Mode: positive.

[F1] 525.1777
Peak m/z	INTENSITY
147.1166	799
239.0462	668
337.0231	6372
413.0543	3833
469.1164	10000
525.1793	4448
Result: Tentative composition C25H35O8P2+. RT 693 s.
Chance of each structure for C25H34O8P2 [M+H]+: CC(C)(C)c1ccc(OP2(=O)OCC3(COP(=O)(Oc4ccccc4)OC3)CO2)c(C(C)(C)C)c1 (in silico): 0.13; something else: 0.87
Peak assignments: 147.1166: C11H15+; 239.0462: C11H12O4P+; 337.0231: C11H15O8P2+; 413.0543: C17H19O8P2+; 469.1164: C21H27O8P2+ (C4H8 lost); 525.1793: C25H35O8P2+ (precursor)

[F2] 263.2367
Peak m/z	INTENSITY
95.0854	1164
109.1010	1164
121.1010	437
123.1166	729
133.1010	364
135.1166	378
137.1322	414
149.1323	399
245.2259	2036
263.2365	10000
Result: Composition C18H31O+; not identified further. Likely class: Fatty Acyls. RT 737 s.
Peak assignments: 95.0854: C7H11+; 109.1010: C8H13+; 121.1010: C9H13+; 123.1166: C9H15+; 133.1010: C10H13+; 135.1166: C10H15+; 137.1322: C10H17+; 149.1323: C11H17+; 245.2259: C18H29+ (H2O lost); 263.2365: C18H31O+ (precursor)

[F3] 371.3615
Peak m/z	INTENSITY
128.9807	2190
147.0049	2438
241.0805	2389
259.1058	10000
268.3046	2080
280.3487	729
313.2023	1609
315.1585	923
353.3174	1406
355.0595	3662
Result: Tentative composition C22H47N2O2+. A better scan would help confirm this. Much of the strong signal is not assigned to this ion. RT 753 s.

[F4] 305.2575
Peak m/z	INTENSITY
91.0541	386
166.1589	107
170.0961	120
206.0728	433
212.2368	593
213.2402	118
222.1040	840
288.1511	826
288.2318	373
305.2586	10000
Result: Composition C19H33N2O+; not identified further. A better scan would help confirm this. RT 692 s.

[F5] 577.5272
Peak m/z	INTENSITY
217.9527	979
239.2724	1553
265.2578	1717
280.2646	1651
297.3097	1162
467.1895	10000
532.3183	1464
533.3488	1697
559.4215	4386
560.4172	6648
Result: Tentative composition C36H69N2O3+. This ion alone may not settle the call. Much of the strong signal is not assigned to this ion. RT 760 s.

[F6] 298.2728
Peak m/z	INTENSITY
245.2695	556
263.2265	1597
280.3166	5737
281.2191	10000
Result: Tentative composition C18H36NO2+. A better scan would help confirm this. Much of the strong signal is not assigned to this ion. RT 728 s.

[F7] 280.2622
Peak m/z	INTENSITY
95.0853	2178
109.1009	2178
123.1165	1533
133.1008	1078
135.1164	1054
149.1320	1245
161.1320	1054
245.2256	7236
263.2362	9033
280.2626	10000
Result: Probably FA 18:2 amide, C18H33NO, as [M+H]+. RT 712 s.
Peak assignments: 95.0853: C7H11+; 109.1009: C8H13+; 123.1165: C9H15+; 133.1008: C10H13+; 135.1164: C10H15+; 149.1320: C11H17+; 245.2256: C18H29+ (H2O + NH3 lost); 263.2362: C18H31O+ (NH3 lost); 280.2626: C18H34NO+ (precursor)

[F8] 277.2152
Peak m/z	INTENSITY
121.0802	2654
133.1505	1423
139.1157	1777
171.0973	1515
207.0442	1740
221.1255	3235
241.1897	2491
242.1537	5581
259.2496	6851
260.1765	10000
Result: Tentative composition C18H29O2+. Much of the strong signal is not assigned to this ion. RT 721 s.

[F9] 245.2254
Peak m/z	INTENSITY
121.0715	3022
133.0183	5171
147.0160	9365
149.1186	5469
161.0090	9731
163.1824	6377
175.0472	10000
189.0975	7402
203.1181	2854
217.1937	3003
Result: Composition C18H29+; not identified further. A better scan would help confirm this. Much of the strong signal is not assigned to this ion. RT 752 s.

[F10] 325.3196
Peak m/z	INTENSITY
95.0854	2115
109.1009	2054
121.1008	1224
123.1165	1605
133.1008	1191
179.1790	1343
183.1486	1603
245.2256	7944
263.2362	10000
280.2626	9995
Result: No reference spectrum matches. Ranked ion formulas (unconfirmed): C20H41N2O+ 0.25. Precursor loses C2H7N to 280.2626. By mass alone: 123.1165 C9H15+, 121.1008 C9H13+, 109.1009 C8H13+, 95.0854 C7H11+. RT 765 s.

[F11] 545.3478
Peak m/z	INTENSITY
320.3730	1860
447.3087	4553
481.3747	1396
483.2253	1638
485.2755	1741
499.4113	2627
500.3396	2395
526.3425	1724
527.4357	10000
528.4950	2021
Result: Tentative composition C31H50N2O4P+. This ion alone may not settle the call. Much of the strong signal is not assigned to this ion. RT 798 s.

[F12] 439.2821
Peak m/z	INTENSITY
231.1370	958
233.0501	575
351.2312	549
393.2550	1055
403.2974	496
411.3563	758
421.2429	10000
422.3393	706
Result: Tentative composition C28H39O4+. A better scan would help confirm this. Much of the strong signal is not assigned to this ion. RT 732 s.

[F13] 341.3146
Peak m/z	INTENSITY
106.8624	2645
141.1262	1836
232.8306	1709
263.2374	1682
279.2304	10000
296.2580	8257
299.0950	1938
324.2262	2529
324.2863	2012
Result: Tentative composition C20H41N2O2+. RT 767 s.

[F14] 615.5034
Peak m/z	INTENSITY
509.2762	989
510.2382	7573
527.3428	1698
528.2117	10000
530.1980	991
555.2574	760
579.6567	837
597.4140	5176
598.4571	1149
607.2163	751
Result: Tentative composition C36H68N2NaO4+. This ion alone may not settle the call. Much of the strong signal is not assigned to this ion. RT 763 s.

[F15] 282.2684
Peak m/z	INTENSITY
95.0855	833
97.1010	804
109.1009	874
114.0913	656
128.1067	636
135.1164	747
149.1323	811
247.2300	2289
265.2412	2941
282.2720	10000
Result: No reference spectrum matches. Formula: undetermined. RT 769 s.

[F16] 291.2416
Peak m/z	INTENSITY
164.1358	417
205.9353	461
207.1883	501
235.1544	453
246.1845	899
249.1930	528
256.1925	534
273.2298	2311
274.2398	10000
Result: Ion C18H31N2O+, likely [M+H]+ of C18H30N2O; structure open. RT 717 s.
Chance of each structure for C18H30N2O [M+H]+: (NE)-N-(2-methyl-12-pyridin-3-yldodecylidene)hydroxylamine, CC(C=NO)CCCCCCCCCCc1cccnc1: 0.14; (NE)-N-(13-pyridin-3-yltridecylidene)hydroxylamine, ON=CCCCCCCCCCCCCc1cccnc1: 0.14; CCCC(C)CC1(C)CCN(c2ccccc2NO)CC1: 0.03; something else: 0.69
Peak assignments: 246.1845: C16H24NO+ (C2H7N lost); 274.2398: C18H30N2+•

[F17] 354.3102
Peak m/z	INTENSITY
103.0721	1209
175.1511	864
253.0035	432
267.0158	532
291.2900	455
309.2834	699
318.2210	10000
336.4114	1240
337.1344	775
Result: Likely siloxane background ion. A better scan would help confirm this. RT 724 s.

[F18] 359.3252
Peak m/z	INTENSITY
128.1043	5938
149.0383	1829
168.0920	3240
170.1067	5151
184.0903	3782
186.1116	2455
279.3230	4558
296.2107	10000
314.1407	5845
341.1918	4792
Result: Tentative composition C20H43N2O3+. This ion alone may not settle the call. Much of the strong signal is not assigned to this ion. RT 745 s.

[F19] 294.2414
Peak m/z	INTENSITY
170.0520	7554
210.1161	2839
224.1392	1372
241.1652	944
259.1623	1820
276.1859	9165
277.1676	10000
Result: Composition C18H32NO2+; not identified further. A better scan would help confirm this. Much of the strong signal is not assigned to this ion. RT 700 s.

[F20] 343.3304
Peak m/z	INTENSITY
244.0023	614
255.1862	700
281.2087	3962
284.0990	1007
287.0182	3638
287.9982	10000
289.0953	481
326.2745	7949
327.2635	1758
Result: Tentative composition C20H43N2O2+. Much of the strong signal is not assigned to this ion. RT 702 s.

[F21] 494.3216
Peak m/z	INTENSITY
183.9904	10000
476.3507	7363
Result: Tentative composition C24H49NO7P+. A better scan would help confirm this. RT 794 s.

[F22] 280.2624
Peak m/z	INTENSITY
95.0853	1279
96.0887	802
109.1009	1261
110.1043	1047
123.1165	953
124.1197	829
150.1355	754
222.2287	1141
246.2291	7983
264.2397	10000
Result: Composition C18H34NO+; not identified further. A better scan would help confirm this. Much of the strong signal is not assigned to this ion. RT 773 s.

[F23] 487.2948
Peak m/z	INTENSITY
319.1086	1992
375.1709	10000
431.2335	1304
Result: Tentatively CC(C)(C)c1cc2c(c(C(C)(C)C)c1)OP(=O)(O)Oc1c(cc(C(C)(C)C)cc1C(C)(C)C)C2 (C29H43O4P, [M+H]+). Likely class: Organic phosphoric acids and derivatives. RT 798 s.
Chance of each structure for C29H43O4P [M+H]+: CC(C)(C)c1cc2c(c(C(C)(C)C)c1)OP(=O)(O)Oc1c(cc(C(C)(C)C)cc1C(C)(C)C)C2: 0.54; CC(C)(C)c1ccc2c(C(C)(C)C)c1Cc1c(C(C)(C)C)ccc(c1C(C)(C)C)OP(=O)(O)O2: 0.04; COP1(=O)Oc2c(cc(C(C)(C)C)cc2C(C)(C)C)-c2cc(C(C)(C)C)cc(C(C)(C)C)c2O1: 0.04; CC(C)(C)c1cc2c(c(C(C)(C)C)c1)Cc1c(cc(C(C)(C)C)cc1C(C)(C)C)OP(=O)(O)O2: 0.04; something else: 0.34
Peak assignments: 319.1086: C17H20O4P+; 375.1709: C21H28O4P+; 431.2335: C25H36O4P+ (C4H8 lost)

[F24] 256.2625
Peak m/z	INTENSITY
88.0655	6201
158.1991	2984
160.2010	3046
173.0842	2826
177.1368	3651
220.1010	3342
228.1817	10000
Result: Tentative composition C16H34NO+. A better scan would help confirm this. RT 777 s.

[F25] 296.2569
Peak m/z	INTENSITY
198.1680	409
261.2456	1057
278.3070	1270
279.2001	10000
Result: Composition C18H34NO2+; not identified further. A better scan would help confirm this. Much of the strong signal is not assigned to this ion. RT 767 s.

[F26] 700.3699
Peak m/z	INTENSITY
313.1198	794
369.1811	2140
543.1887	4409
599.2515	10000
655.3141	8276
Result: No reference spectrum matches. Ranked ion formulas (unconfirmed): C42H49F3N3O3+ 0.84. The first would be C42H48F3N3O3 as [M+H]+. If C42H49F3N3O3+: main product ions: 655.3141 C40H42F3N2O3+, 599.2515 C36H34F3N2O3+, 543.1887 C32H26F3N2O3+, 369.1811 C24H24F3+, 313.1198 C20H16F3+. Precursor loses C2H7N to 655.3141. RT 794 s.

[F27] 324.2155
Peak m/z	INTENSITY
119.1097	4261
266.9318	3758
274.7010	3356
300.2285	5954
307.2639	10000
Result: Tentative composition C18H30NO4+. RT 783 s.

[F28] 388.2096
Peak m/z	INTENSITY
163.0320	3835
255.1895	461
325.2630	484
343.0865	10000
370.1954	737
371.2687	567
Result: Tentative composition C22H30NO5+. A better scan would help confirm this. Much of the strong signal is not assigned to this ion. RT 706 s.

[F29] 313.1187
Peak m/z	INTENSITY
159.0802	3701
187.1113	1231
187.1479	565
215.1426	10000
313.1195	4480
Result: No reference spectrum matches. Ranked ion formulas (unconfirmed): C15H22O5P+ 0.62; C16H22ClO4+ 0.09. The first would be C15H21O5P as [M+H]+. If C15H22O5P+: main product ions: 215.1426 C15H19O+, 187.1479 C14H19+, 187.1113 C13H15O+, 159.0802 C11H11O+. Precursor loses H3PO4 to 215.1426. RT 789 s.

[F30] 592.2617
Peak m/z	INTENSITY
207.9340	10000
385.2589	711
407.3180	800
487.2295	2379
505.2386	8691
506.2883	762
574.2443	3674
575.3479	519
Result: Composition C28H44NNaO9P+; not identified further. A better scan would help confirm this. RT 705 s.

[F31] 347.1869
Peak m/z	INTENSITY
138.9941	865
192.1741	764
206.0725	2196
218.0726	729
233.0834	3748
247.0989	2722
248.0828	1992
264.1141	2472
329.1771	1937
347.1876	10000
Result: Ion C20H28ClN2O+, likely [M+H]+ of C20H27ClN2O; structure open. RT 706 s.
Peak assignments: 138.9941: C7H4ClO+; 192.1741: C13H22N+; 206.0725: C12H13ClN+; 218.0726: C13H13ClN+; 233.0834: C13H14ClN2+; 247.0989: C14H16ClN2+; 248.0828: C14H15ClNO+ (C6H13N lost); 264.1141: C15H19ClNO+ (C5H9N lost); 329.1771: C20H26ClN2+ (H2O lost); 347.1876: C20H28ClN2O+ (precursor)

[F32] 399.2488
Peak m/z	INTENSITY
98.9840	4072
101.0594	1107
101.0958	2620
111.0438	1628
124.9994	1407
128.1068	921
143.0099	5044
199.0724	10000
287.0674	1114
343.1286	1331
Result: Tentatively Tri(butoxyethyl)phosphate, CCCCOCCOP(=O)(OCCOCCCC)OCCOCCCC (C18H39O7P, [M+H]+). Likely class: Organic phosphoric acids and derivatives. RT 733 s.
Chance of each structure for C18H39O7P [M+H]+: Tri(butoxyethyl)phosphate, CCCCOCCOP(=O)(OCCOCCCC)OCCOCCCC: 0.53; something else: 0.47
Peak assignments: 98.9840: H4O4P+; 101.0594: C5H9O2+; 101.0958: C6H13O+; 111.0438: C6H7O2+; 124.9994: C2H6O4P+; 143.0099: C2H8O5P+; 199.0724: C6H16O5P+

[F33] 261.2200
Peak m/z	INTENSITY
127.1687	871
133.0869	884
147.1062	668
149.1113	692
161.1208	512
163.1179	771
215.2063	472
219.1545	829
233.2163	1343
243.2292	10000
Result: Composition C18H29O+; not identified further. A better scan would help confirm this. Much of the strong signal is not assigned to this ion. RT 762 s.

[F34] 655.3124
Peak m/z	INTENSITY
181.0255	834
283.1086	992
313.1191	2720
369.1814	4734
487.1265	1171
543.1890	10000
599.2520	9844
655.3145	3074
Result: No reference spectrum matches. Ranked ion formulas (unconfirmed): C40H44N2NaO5+ 0.27. Precursor loses C4H8 to 599.2520. RT 734 s.

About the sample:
Source: Mus musculus
Instrument: LTQ Orbitrap Velos
Preparation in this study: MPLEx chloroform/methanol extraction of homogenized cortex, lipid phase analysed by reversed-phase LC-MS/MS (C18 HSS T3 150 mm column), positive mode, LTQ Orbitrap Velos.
Sample: strain: C57BL/6J; treatment: wild-type West Nile virus; time: 4 days; material: brain cortex; method: LC-MS/MS lipidomics, positive mode, C18 150 mm; extract: MPLEx chloroform/methanol, lipid phase
Project: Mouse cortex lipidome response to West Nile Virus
